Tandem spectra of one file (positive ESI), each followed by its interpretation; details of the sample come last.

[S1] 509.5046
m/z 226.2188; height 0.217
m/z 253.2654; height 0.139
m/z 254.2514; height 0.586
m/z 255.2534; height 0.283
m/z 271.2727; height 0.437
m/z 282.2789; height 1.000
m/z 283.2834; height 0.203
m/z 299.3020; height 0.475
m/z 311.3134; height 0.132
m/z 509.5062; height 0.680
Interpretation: Likely N-[2-(tetradecanoylamino)ethyl]hexadecanamide, CCCCCCCCCCCCCCCC(=O)NCCNC(=O)CCCCCCCCCCCCC or a close isomer (C32H64N2O2, [M+H]+). A better scan would help confirm this. Observed at 559 s.
Candidates for C32H64N2O2 [M+H]+, with the chance of each: N-[2-(tetradecanoylamino)ethyl]hexadecanamide, CCCCCCCCCCCCCCCC(=O)NCCNC(=O)CCCCCCCCCCCCC 0.74; something else 0.26
Peak formulas, by exact mass: 509.5062: precursor; 282.2789: C18H36NO+; 271.2727: C16H35N2O+; 253.2654: C16H33N2+

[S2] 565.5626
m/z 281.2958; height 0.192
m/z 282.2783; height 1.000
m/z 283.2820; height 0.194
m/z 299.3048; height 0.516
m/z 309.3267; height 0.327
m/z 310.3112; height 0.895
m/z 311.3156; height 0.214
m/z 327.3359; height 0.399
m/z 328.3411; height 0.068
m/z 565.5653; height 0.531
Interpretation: Likely N-[2-(hexadecanoylamino)ethyl]octadecanamide, CCCCCCCCCCCCCCCCCC(=O)NCCNC(=O)CCCCCCCCCCCCCCC or a close isomer (C36H72N2O2, [M+H]+). Class: Fatty Acyls. Observed at 571 s.
Candidates for C36H72N2O2 [M+H]+, with the chance of each: N-[2-(hexadecanoylamino)ethyl]octadecanamide, CCCCCCCCCCCCCCCCCC(=O)NCCNC(=O)CCCCCCCCCCCCCCC 0.73; something else 0.27
Peak formulas, by exact mass: 565.5653: precursor; 327.3359: C20H43N2O+; 310.3112: C20H40NO+; 309.3267: C20H41N2+; 299.3048: C18H39N2O+; 282.2783: C18H36NO+; 281.2958: C18H37N2+

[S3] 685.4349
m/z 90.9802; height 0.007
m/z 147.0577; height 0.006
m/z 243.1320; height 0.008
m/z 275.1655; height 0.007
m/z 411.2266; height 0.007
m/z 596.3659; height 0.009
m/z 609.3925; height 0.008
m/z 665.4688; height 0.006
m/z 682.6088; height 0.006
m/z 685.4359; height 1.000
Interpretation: Tentative composition C42H63NaO4P+. A better scan would help confirm this. Observed at 574 s.

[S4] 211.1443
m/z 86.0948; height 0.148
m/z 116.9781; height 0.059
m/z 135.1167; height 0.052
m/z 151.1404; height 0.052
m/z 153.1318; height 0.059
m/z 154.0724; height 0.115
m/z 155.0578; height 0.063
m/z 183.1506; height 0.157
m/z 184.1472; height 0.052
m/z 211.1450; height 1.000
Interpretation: C11H19N2O2+; most likely C11H18N2O2 as [M+H]+. No structure assigned. Observed at 576 s.

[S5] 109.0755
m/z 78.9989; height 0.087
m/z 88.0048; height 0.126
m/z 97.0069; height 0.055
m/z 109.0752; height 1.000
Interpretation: Tentative composition C6H9N2+. A better scan would help confirm this. Observed at 577 s.

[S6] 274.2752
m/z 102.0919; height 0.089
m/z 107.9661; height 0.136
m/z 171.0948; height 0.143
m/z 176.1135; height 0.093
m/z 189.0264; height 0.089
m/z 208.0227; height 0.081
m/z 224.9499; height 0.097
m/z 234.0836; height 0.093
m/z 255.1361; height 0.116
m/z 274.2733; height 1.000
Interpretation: Tentative composition C16H36NO2+. A better scan would help confirm this. Observed at 581 s.

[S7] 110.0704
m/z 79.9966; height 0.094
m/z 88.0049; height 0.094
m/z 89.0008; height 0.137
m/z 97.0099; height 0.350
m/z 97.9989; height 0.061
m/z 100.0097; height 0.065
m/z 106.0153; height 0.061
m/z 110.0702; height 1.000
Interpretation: Composition C5H8N3+; not identified further. A better scan would help confirm this. Observed at 582 s.

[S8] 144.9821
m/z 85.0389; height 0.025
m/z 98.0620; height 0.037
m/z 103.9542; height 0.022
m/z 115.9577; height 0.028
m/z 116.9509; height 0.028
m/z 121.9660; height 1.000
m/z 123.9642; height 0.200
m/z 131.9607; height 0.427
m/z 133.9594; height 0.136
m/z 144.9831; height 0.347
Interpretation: Likely inorganic or metal-containing ion. Observed at 587 s.

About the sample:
Species named by the depositors: Homo sapiens
Acquired on: maXis
Material: culture supernatant
Strain: Bacteroides fragilis CL03T12C07
Setting: anaerobic
Method: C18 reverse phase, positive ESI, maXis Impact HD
Medium: tryptic soy broth
Extract: SPE, 100% methanol elution
Study: HMP cultures full set
Tags: bacteria, cultures, gut
